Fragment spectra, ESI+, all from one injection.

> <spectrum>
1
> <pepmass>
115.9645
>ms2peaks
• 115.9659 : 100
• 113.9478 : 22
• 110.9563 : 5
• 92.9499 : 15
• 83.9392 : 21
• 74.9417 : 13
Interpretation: Likely inorganic or metal-containing ion. A better scan would help confirm this. Elutes at 10.0 min.

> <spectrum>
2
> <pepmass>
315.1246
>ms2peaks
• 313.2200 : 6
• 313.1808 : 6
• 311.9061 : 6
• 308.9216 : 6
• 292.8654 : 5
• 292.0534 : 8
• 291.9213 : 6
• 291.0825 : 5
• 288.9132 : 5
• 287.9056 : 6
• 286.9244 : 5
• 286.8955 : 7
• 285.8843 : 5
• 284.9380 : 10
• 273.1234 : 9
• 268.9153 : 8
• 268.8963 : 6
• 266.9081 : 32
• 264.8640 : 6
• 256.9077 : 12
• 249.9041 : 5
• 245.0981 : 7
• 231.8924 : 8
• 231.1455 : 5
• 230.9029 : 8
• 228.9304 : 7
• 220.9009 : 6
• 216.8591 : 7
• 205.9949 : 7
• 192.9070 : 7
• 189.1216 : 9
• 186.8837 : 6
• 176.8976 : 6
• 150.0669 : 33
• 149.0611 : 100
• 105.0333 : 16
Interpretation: [M+H]+ of C18H18O5, probably Diethylene glycol dibenzoate, O=C(OCCOCCOC(=O)c1ccccc1)c1ccccc1. A better scan would help confirm this. Elutes at 10.0 min.
Candidates for C18H18O5 [M+H]+, with the chance of each: Diethylene glycol dibenzoate, O=C(OCCOCCOC(=O)c1ccccc1)c1ccccc1: 72% | none of these: 28%
Peak assignments: 149.0611: C9H9O2+ (*CCOC(=O)c1ccccc1) | 105.0333: C7H5O+ benzoyl

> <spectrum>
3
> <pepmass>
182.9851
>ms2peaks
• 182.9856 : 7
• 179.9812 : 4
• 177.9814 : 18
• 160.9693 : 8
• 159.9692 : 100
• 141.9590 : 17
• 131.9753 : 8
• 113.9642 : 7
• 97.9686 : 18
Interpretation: Likely inorganic or metal-containing ion. Elutes at 10.0 min.

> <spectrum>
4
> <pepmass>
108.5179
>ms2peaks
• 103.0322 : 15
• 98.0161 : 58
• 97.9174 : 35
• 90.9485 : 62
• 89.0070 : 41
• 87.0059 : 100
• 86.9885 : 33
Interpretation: Likely inorganic or metal-containing ion. A better scan would help confirm this. Elutes at 10.0 min.

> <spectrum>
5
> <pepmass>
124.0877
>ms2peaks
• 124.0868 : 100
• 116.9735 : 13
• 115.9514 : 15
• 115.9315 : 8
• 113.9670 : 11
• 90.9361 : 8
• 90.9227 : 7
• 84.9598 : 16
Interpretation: Tentative composition C6H10N3+. A better scan would help confirm this. Elutes at 10.0 min.

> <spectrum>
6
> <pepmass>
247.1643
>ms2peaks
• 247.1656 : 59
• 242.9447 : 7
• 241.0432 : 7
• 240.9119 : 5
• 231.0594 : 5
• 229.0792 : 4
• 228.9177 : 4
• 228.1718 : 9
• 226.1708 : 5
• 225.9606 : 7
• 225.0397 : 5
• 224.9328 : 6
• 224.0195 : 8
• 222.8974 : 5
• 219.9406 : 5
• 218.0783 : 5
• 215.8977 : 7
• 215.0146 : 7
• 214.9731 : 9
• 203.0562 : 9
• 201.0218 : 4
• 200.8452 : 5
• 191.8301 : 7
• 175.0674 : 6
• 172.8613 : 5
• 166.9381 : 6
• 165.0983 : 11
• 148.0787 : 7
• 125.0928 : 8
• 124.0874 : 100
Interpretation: Ion formula C12H19N6+; adduct and structure open. A better scan would help confirm this. Elutes at 10.0 min.
Peak assignments: 247.1656: precursor | 124.0874: C6H10N3+

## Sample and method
Source: Homo sapiens
MS platform: maXis
Study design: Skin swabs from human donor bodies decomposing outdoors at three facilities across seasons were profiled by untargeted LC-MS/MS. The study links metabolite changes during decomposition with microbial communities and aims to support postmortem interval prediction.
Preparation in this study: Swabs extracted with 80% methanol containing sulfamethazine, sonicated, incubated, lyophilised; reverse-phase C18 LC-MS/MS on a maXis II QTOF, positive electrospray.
Sample metadata: extract: 80% methanol; treatment: decomposition of donor body outdoors; clinical group: deceased; material: skin swab; method: reverse phase C18, positive ESI, maXis II
Title: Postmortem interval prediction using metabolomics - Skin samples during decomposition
